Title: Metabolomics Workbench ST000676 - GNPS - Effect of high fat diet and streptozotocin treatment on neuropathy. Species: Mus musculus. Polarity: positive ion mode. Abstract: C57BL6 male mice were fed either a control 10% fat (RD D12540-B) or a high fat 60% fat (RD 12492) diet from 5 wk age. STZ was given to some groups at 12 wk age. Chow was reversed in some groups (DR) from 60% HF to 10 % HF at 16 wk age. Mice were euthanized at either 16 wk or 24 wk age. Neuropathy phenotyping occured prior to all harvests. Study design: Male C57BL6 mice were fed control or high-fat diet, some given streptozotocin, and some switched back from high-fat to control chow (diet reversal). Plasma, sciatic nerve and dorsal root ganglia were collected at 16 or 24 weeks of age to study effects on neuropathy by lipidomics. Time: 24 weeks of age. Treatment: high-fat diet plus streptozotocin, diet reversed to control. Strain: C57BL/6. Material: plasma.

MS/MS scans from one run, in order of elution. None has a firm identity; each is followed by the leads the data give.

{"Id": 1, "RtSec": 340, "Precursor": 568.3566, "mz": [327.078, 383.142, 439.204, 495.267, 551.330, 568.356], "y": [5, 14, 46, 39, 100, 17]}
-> C34H51NO4P+; most likely C34H47O4P as [M+NH4]+. No structure assigned. Confidence 0.90.
Candidates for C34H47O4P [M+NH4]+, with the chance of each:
- bis(2,4-ditert-butylphenyl) phenyl phosphate, CC(C)(C)c1ccc(OP(=O)(Oc2ccccc2)Oc2ccc(C(C)(C)C)cc2C(C)(C)C)c(C(C)(C)C)c1, p=0.22
- CC(C)(C)c1ccc(OP(=O)(Oc2ccc(C(C)(C)C)cc2)Oc2ccc(C(C)(C)C)cc2C(C)(C)C)cc1 (in silico), p=0.12
- none of these, p=0.66
Peak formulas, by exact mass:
- m/z 327.078 C18H16O4P+
- m/z 383.142 C22H24O4P+ loss of C12H27N
- m/z 439.204 C26H32O4P+ loss of C8H19N
- m/z 495.267 C30H40O4P+ loss of C4H11N
- m/z 551.330 C34H48O4P+ loss of NH3
- m/z 568.356 precursor

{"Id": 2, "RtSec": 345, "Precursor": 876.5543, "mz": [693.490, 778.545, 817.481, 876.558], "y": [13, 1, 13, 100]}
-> Likely the lipid PC 42:10 (C50H80NO8P, [M+Na]+). This scan alone may not settle the call. Confidence 0.84.
Peak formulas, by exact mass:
- m/z 817.481 C47H71NaO8P+ loss of C3H9N
- m/z 876.558 precursor

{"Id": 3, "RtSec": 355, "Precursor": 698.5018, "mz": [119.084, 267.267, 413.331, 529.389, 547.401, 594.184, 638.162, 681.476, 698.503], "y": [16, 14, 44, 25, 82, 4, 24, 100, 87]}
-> Ion formula probably C42H68NO7+. Confidence 0.64.
Peak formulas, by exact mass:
- m/z 119.084 C9H11+
- m/z 267.267 C18H35O+
- m/z 529.389 C33H53O5+ loss of C9H15NO2
- m/z 547.401 C33H55O6+ loss of C9H13NO
- m/z 681.476 C42H65O7+ loss of NH3
- m/z 698.503 precursor

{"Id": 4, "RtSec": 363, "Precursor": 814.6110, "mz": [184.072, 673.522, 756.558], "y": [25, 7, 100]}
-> Ion formula probably C47H86NNaO6P+. Another ion of the same compound would help confirm this. Confidence 0.78.
Peak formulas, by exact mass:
- m/z 756.558 C44H80NNaO5P+ loss of C3H6O

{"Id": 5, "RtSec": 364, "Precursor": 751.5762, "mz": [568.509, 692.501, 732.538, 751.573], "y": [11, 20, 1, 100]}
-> C41H81N2NaO6P+; most likely C41H81N2O6P as [M+Na]+. No structure assigned. Confidence 0.96.
Peak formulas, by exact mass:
- m/z 692.501 C38H72NNaO6P+ loss of C3H9N
- m/z 751.573 precursor

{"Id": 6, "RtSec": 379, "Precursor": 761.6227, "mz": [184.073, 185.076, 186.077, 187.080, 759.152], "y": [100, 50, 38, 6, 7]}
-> Likely the lipid PC O-35:1 (C43H86NO7P, [M+H]+). What was isolated is the M+1 isotope of that ion. Confidence 0.70.

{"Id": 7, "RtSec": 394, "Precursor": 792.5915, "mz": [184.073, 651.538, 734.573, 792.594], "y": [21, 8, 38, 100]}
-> Ion formula probably C46H83NO7P+.

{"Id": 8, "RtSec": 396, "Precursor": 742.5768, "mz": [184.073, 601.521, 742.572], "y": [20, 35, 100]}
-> Likely the lipid PC O-34:3 (C42H80NO7P, [M+H]+). Confidence 0.73.
Peak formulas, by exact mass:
- m/z 184.073 C5H15NO4P+
- m/z 601.521 C39H69O4+ loss of C3H12NO3P
- m/z 742.572 precursor

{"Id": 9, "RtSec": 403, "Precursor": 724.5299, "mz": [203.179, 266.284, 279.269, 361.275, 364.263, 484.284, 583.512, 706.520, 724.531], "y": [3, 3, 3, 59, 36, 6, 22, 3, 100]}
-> Tentatively the lipid PE O-36:5 (C41H74NO7P, [M+H]+). Confidence 0.59.
Peak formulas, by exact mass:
- m/z 203.179 C15H23+
- m/z 266.284 C18H36N+
- m/z 279.269 C19H35O+
- m/z 484.284 C25H43NO6P+
- m/z 583.512 C39H67O3+ loss of C2H8NO4P
- m/z 706.520 C41H73NO6P+ loss of H2O
- m/z 724.531 precursor

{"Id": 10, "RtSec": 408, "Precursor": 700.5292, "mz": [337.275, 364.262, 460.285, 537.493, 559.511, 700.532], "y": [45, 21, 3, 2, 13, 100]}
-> Tentatively the lipid PE O-34:3 (C39H74NO7P, [M+H]+). Confidence 0.58.
Peak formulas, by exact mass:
- m/z 337.275 C21H37O3+
- m/z 460.285 C23H43NO6P+
- m/z 559.511 C37H67O3+ loss of C2H8NO4P
- m/z 700.532 precursor

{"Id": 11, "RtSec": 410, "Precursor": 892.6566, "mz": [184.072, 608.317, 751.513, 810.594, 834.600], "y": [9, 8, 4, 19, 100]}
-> Ion formula probably C48H94NO11S+. This scan alone may not settle the call.

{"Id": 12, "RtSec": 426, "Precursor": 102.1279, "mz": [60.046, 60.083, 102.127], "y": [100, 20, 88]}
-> Ion formula probably C6H16N+. Much of the strong signal is not assigned to this ion.

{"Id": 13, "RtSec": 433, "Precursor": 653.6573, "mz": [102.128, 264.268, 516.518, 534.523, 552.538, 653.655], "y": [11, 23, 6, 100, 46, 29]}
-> Small ions: 102.128 C6H16N+. Ranked ion formulas (unconfirmed): C41H85N2O3+ 0.27.

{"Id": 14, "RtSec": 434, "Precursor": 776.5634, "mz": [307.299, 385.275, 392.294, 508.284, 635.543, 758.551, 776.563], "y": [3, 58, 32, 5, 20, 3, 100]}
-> Tentatively the lipid PE O-40:7 (C45H78NO7P, [M+H]+). Confidence 0.51.
Peak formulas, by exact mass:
- m/z 307.299 C21H39O+
- m/z 385.275 C25H37O3+
- m/z 508.284 C27H43NO6P+
- m/z 635.543 C43H71O3+ loss of C2H8NO4P
- m/z 758.551 C45H77NO6P+ loss of H2O
- m/z 776.563 precursor

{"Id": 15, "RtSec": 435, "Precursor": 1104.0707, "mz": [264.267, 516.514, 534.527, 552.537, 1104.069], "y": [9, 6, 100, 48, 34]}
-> Ion formula probably C70H139N2O6+. Much of the strong signal is not assigned to this ion.
